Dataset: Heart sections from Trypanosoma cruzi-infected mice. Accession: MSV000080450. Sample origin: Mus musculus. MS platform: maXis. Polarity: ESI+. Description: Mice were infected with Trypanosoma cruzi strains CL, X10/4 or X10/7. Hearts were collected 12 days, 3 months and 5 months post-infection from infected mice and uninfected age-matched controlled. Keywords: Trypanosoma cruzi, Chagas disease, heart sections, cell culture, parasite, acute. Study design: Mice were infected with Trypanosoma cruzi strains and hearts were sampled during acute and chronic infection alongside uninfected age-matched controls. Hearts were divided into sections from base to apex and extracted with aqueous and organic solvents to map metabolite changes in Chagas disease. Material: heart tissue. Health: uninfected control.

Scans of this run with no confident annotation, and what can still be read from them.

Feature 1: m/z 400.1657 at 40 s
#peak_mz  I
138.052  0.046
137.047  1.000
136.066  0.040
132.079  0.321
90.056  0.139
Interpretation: By mass alone: 90.056 C3H8NO2+.

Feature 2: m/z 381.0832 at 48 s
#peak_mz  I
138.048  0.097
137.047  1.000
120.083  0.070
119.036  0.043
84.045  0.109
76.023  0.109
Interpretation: Best ion formula, uncertain: C11H23N2NaO7PS+. This ion alone may not settle the call. Estimated probability 0.72.
Peak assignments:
76.023 C2H6NS+
84.045 C4H6NO+
120.083 C8H10N+

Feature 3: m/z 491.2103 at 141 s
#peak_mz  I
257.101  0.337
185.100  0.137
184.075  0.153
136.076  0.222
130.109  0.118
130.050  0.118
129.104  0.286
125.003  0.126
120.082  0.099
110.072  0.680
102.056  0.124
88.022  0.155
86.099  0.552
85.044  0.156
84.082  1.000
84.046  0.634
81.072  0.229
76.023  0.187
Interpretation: By mass alone: 120.082 C8H10N+, 102.056 C4H8NO2+, 86.099 C5H12N+, 84.082 C5H10N+, 84.046 C4H6NO+, 81.072 C6H9+. Commonly read as 84.082 (lysine or pipecolate immonium), 84.046 (glutamate or glutamine fragment), though other structures fit.

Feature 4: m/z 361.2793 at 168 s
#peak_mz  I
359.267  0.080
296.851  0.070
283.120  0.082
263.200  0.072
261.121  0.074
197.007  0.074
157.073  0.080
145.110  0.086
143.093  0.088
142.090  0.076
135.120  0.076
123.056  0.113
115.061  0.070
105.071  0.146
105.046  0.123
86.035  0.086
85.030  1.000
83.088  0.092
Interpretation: By mass alone: 105.071 C8H9+, 85.030 C4H5O2+, 83.088 C6H11+.

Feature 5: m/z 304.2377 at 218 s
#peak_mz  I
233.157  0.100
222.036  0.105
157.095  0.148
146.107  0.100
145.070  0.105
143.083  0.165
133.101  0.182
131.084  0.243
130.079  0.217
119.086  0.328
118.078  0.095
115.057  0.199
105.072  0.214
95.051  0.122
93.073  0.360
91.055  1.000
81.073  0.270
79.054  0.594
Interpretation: No annotation.

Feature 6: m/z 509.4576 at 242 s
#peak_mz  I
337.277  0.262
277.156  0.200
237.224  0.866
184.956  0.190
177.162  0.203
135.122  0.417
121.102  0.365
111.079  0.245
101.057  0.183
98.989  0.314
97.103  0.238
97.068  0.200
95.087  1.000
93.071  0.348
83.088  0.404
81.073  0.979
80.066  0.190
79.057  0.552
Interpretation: Best ion formula, uncertain: C32H61O4+. Some main peaks are unassigned, so the spectrum may be mixed.

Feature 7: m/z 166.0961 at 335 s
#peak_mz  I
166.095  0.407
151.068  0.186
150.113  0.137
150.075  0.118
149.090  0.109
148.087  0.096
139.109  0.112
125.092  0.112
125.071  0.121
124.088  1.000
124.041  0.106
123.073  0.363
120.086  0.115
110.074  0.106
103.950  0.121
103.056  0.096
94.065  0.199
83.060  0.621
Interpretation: C8H12N3O+; most likely C8H11N3O as [M+H]+. No structure assigned. A better scan would help confirm this. Estimated probability 0.81.
Peak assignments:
83.060 C4H7N2+ (C4H5NO lost)
94.065 C6H8N+ (C2H4N2O lost)
124.088 C6H10N3+ (C2H2O lost)
125.071 C6H9N2O+ (C2H3N lost)
148.087 C8H10N3+ (H2O lost)
